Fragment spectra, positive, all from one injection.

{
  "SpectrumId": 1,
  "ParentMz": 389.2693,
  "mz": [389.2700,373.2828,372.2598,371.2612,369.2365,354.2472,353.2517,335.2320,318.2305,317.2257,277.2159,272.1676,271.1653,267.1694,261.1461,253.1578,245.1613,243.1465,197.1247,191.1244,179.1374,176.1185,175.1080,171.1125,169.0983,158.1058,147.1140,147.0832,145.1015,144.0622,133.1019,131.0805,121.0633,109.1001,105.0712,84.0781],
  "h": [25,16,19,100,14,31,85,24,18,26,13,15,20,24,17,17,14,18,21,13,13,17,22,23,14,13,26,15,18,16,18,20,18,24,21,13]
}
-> Best ion formula, uncertain: C24H37O4+. Some main peaks are unassigned, so the spectrum may be mixed. Eluted at 3.3 min.

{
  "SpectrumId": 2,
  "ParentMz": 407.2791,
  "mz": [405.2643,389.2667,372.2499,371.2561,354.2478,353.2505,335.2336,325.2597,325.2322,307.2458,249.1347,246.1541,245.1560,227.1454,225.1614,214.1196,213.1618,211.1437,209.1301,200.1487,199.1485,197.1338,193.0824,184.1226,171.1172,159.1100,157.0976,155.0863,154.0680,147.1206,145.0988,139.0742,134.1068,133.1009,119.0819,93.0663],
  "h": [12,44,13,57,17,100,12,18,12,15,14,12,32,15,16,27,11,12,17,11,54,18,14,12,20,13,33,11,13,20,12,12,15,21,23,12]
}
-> C24H39O5+; most likely C24H38O5 as [M+H]+. No structure assigned. Eluted at 3.3 min.

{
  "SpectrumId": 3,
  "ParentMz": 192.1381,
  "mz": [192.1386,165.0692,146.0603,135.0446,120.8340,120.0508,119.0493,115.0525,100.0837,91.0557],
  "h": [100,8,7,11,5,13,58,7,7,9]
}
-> Composition C12H18NO+; not identified further. A better scan would help confirm this. Eluted at 3.3 min.

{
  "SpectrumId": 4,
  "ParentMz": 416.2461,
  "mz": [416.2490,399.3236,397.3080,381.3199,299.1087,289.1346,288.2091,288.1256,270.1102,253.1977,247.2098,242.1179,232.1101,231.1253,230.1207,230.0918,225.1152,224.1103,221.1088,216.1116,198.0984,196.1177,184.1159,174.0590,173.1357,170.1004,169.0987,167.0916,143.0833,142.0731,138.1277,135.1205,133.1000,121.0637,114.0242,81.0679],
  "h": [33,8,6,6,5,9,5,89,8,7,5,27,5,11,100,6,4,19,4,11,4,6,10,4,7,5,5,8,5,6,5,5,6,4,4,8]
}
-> Ranked ion formulas (unconfirmed): C21H38NO5S+ 0.38. Low-mass fragments fit 167.0916 C6H15O5+, 138.1277 C9H16N+. Eluted at 3.3 min.

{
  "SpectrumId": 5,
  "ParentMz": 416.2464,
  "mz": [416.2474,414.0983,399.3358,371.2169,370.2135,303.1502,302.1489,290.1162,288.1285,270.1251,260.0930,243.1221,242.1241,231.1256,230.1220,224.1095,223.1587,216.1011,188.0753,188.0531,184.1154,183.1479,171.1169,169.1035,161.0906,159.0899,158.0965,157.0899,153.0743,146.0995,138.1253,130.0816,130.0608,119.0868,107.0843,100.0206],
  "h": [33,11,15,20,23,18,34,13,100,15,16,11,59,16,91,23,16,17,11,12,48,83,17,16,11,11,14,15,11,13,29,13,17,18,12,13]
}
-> Low-mass fragments fit 171.1169 C13H15+, 158.0965 C11H12N+. Eluted at 3.3 min.

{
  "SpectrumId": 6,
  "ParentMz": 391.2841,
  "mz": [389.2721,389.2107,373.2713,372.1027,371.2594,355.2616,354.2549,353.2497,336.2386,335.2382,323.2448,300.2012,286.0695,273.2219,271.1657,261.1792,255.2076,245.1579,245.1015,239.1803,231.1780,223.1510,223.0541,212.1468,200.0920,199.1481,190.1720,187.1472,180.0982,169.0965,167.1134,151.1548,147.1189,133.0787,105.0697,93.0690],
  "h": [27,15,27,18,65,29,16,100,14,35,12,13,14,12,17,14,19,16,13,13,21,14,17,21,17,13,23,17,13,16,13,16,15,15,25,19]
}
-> C24H39O4+; most likely C24H38O4 as [M+H]+. No structure assigned. Eluted at 3.3 min.

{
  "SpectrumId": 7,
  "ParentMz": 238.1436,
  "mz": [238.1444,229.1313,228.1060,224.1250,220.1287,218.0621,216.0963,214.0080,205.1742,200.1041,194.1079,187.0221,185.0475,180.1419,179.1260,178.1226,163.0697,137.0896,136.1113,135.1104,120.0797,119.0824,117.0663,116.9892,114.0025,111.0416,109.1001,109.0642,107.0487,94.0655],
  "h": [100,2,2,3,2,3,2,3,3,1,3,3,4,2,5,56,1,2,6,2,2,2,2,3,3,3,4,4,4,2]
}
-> C13H20NO3+; most likely C13H19NO3 as [M+H]+. No structure assigned. A better scan would help confirm this. Confidence 0.82. Eluted at 3.4 min.
Fragment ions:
- 238.1444 C13H20NO3+ (precursor)
- 178.1226 C11H16NO+ (loss of C2H4O2)
- 136.1113 C9H14N+
- 109.0642 C7H9O+
- 107.0487 C7H7O+

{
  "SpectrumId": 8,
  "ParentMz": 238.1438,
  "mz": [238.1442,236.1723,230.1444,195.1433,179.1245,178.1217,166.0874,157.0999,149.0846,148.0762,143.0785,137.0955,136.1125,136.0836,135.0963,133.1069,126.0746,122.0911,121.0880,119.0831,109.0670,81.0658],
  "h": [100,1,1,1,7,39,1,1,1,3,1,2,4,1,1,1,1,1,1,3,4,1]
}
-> C13H20NO3+; most likely C13H19NO3 as [M+H]+. No structure assigned. A better scan would help confirm this. Confidence 0.83. Eluted at 3.4 min.
Fragment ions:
- 238.1442 C13H20NO3+ (precursor)
- 178.1217 C11H16NO+ (loss of C2H4O2)
- 148.0762 C9H10NO+ (loss of C4H10O2)
- 137.0955 C9H13O+
- 136.1125 C9H14N+

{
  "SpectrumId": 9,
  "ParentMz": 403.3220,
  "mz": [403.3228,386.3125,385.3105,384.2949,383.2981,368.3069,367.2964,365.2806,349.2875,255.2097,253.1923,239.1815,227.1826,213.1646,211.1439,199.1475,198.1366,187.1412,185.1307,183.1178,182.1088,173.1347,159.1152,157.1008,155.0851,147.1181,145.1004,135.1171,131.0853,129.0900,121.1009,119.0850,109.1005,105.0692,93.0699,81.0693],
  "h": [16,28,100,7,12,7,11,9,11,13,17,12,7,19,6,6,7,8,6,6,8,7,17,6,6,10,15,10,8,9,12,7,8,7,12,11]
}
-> Composition C26H43O3+; not identified further. A better scan would help confirm this. Confidence 0.91. Eluted at 3.4 min.
Fragment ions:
- 403.3228 C26H43O3+ (precursor)
- 385.3105 C26H41O2+ (loss of H2O)
- 349.2875 C26H37+ (loss of 3 H2O)
- 255.2097 C19H27+
- 213.1646 C16H21+
- 199.1475 C15H19+
- 157.1008 C12H13+
- 155.0851 C12H11+
- 145.1004 C11H13+
- 135.1171 C10H15+
- 131.0853 C10H11+
- 129.0900 C7H13O2+
- 121.1009 C9H13+
- 119.0850 C9H11+
- 109.1005 C8H13+
- 105.0692 C8H9+
- 93.0699 C7H9+
- 81.0693 C6H9+
Possible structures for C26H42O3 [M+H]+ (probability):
- C=C1C(O)CC(=CC=C2CCCC3(C)C2CCC3C(C)CCCC(C)O)CC1O 9%
- C=C1C(O)CC(=CC=C2CCCC3(C)C2CCC3C(C)C(CC)CCO)CC1O 5%
- C=C1C(O)CC(=CC=C2CCCC3C2CCC3C(C)CCCC(C)(C)O)CC1O 5%
- something else 81%

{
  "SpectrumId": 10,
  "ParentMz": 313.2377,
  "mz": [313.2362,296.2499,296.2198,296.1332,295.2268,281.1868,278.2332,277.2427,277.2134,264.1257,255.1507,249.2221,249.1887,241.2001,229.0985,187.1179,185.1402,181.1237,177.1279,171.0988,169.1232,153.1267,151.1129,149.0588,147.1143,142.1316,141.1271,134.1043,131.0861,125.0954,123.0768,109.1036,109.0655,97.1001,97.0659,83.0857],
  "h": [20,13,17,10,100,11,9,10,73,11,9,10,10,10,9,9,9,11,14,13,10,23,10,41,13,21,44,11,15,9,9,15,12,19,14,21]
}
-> Best ion formula, uncertain: C18H33O4+. Confidence 0.79. Eluted at 3.4 min.
Fragment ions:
- 313.2362 C18H33O4+ (precursor)
- 295.2268 C18H31O3+ (loss of H2O)
- 249.2221 C17H29O+ (loss of CH2O2 + H2O)
- 169.1232 C10H17O2+
- 153.1267 C10H17O+
- 149.0588 C9H9O2+
- 141.1271 C9H17O+
- 131.0861 C10H11+
- 125.0954 C8H13O+
- 109.0655 C7H9O+
- 97.1001 C7H13+
- 83.0857 C6H11+

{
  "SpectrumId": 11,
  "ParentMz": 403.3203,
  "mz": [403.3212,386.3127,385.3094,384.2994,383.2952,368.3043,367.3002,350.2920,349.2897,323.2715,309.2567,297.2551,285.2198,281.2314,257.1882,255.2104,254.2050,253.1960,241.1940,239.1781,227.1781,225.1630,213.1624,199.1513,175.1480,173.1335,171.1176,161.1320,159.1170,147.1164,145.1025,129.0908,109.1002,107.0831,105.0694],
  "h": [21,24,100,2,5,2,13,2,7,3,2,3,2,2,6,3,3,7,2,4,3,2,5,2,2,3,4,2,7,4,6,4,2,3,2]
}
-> Tentatively CC(CCC(O)CCO)C1CCC2C3C(O)CC4CC(O)CCC4(C)C3CC(O)C12C or a related isomer (C26H46O5, [M+H-2H2O]+). Confidence 0.65. Eluted at 3.4 min.
Fragment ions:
- 403.3212 C26H43O3+ (precursor)
- 385.3094 C26H41O2+ (loss of H2O)
- 367.3002 C26H39O+ (loss of 2 H2O)
- 349.2897 C26H37+ (loss of 3 H2O)
- 159.1170 C12H15+

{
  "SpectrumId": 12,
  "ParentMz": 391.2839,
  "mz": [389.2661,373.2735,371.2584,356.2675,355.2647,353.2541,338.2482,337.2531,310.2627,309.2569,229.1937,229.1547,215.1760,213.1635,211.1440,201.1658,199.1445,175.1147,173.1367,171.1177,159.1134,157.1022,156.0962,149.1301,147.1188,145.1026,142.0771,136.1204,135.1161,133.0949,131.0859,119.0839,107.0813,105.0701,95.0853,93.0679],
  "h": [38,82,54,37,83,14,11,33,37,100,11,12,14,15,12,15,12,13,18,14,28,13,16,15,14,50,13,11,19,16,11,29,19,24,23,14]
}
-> Composition C24H39O4+; not identified further. A better scan would help confirm this. Eluted at 3.4 min.

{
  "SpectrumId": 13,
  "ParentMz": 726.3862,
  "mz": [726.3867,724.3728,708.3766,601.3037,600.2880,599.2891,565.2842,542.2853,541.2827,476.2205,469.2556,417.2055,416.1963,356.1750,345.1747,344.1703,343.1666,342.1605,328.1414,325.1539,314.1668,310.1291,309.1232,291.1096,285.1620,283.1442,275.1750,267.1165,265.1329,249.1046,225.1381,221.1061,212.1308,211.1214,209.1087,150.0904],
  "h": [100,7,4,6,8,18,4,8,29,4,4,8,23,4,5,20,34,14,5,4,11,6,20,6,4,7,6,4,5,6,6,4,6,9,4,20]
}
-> Best ion formula, uncertain: C41H52N5O7+. Confidence 0.54. Eluted at 3.5 min.
Fragment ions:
- 726.3867 C41H52N5O7+ (precursor)
- 708.3766 C41H50N5O6+ (loss of H2O)
- 599.2891 C39H39N2O4+
- 565.2842 C39H37N2O2+
- 469.2556 C26H35N3O5+•
- 417.2055 C27H29O4+
- 416.1963 C25H26N3O3+
- 356.1750 C23H22N3O+
- 343.1666 C22H21N3O+•
- 342.1605 C22H20N3O+
- 325.1539 C19H21N2O3+
- 314.1668 C9H24N5O7+
- 309.1232 C18H17N2O3+
- 291.1096 C13H15N4O4+
- 283.1442 C17H19N2O2+
- 275.1750 C16H23N2O2+
- 267.1165 C21H15+
- 265.1329 C17H17N2O+
- 225.1381 C15H17N2+
- 212.1308 C14H16N2+•
- 150.0904 C9H12NO+

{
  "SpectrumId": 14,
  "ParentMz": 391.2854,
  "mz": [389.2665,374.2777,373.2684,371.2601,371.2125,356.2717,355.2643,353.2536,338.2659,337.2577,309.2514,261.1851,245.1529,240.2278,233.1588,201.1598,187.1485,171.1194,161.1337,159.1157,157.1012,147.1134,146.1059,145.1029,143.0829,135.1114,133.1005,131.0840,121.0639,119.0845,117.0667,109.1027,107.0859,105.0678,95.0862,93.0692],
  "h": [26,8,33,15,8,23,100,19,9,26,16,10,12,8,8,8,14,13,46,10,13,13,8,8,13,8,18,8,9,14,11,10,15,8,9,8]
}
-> Best ion formula, uncertain: C24H39O4+. Eluted at 3.5 min.

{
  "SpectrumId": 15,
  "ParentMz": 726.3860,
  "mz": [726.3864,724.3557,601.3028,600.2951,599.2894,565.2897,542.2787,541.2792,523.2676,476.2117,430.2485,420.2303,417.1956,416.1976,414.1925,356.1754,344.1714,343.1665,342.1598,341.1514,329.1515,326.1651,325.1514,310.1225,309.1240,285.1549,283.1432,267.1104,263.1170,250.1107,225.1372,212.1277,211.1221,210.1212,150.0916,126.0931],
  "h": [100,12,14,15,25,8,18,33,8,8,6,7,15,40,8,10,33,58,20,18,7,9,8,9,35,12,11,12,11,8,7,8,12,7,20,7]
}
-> Best ion formula, uncertain: C41H52N5O7+. Confidence 0.54. Eluted at 3.5 min.
Fragment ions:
- 726.3864 C41H52N5O7+ (precursor)
- 601.3028 C34H41N4O6+
- 600.2951 C36H42NO7+
- 599.2894 C39H39N2O4+
- 565.2897 C32H41N2O7+
- 542.2787 C33H38N2O5+•
- 541.2792 C32H37N4O4+
- 523.2676 C31H39O7+
- 430.2485 C27H32N3O2+
- 417.1956 C29H25N2O+
- 416.1976 C25H26N3O3+
- 356.1754 C23H22N3O+
- 343.1665 C22H21N3O+•
- 342.1598 C22H20N3O+
- 341.1514 C22H19N3O+•
- 329.1515 C21H19N3O+•
- 326.1651 C22H20N3+
- 325.1514 C14H21N4O5+
- 310.1225 C22H16NO+
- 309.1240 C18H17N2O3+
- 285.1549 C12H21N4O4+
- 283.1432 C17H19N2O2+
- 263.1170 C17H15N2O+
- 250.1107 C16H14N2O+•
- 212.1277 C11H18NO3+
- 211.1221 C14H15N2+
- 150.0916 C9H12NO+

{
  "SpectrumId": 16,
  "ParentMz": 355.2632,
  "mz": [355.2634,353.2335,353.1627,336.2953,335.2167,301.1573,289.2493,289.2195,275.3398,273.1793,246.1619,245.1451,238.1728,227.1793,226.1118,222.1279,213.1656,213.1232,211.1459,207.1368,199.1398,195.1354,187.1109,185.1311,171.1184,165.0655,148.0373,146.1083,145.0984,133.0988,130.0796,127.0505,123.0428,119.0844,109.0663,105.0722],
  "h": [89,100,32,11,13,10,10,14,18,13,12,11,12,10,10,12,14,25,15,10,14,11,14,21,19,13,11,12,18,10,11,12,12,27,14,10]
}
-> Composition C24H35O2+; not identified further. A better scan would help confirm this. Some main peaks are unassigned, so the spectrum may be mixed. Eluted at 3.5 min.
